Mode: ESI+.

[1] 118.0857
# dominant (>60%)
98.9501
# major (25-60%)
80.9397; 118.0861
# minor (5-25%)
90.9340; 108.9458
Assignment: Best ion formula, uncertain: C5H12NO2+. Much of the strong signal is not assigned to this ion. Retention 9.9 min.

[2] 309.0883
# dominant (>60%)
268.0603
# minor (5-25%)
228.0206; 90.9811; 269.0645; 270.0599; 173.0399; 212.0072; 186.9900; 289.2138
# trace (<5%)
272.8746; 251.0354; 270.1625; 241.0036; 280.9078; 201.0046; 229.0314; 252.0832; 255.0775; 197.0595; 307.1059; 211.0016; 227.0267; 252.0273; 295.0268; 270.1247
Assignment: Best ion formula, uncertain: C17H14ClN4+. This scan alone may not settle the call. Much of the strong signal is not assigned to this ion. Retention 9.9 min.

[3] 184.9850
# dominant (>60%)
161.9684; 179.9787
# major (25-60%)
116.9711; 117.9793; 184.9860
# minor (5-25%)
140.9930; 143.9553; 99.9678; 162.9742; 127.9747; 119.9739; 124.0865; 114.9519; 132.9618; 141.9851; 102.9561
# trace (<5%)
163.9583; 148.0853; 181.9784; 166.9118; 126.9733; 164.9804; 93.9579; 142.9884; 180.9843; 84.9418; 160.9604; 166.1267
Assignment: Likely inorganic or metal-containing ion. Confidence 0.80. Retention 10.0 min.

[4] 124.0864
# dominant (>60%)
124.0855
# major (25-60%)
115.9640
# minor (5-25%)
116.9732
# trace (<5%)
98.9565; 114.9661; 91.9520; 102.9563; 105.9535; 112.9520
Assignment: Best ion formula, uncertain: C6H10N3+. Retention 10.0 min.

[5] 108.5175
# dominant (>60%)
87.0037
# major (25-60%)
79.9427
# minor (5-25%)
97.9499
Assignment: Likely inorganic or metal-containing ion. This scan alone may not settle the call. Confidence 0.77. Retention 10.0 min.

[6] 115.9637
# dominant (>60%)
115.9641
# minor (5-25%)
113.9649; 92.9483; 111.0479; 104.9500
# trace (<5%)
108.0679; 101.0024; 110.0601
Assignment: Likely inorganic or metal-containing ion. This scan alone may not settle the call. Confidence 0.74. Retention 10.0 min.

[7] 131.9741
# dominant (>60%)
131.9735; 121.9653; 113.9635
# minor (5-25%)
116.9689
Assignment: Likely iron adduct ion: FeC2H6NO2+. This scan alone may not settle the call. Confidence 0.94. Retention 10.0 min.

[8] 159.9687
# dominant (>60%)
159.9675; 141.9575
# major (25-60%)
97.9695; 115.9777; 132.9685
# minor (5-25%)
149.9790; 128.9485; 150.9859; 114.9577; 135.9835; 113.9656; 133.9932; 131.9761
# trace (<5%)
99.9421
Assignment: Likely inorganic or metal-containing ion. Confidence 0.80. Retention 10.0 min.

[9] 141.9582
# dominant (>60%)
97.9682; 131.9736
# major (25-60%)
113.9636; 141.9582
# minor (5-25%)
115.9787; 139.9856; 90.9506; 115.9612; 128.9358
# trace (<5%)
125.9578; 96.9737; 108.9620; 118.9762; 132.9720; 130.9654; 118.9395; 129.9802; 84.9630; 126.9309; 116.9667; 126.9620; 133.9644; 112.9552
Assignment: Likely inorganic or metal-containing ion. Confidence 0.80. Retention 10.0 min.

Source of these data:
Species: Homo sapiens
Acquired on: maXis
Preparation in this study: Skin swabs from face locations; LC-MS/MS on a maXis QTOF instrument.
Time: day 1, 24 hours after first use
Treatment: Colgate facial cleanser
Material: facial skin swab
Dataset: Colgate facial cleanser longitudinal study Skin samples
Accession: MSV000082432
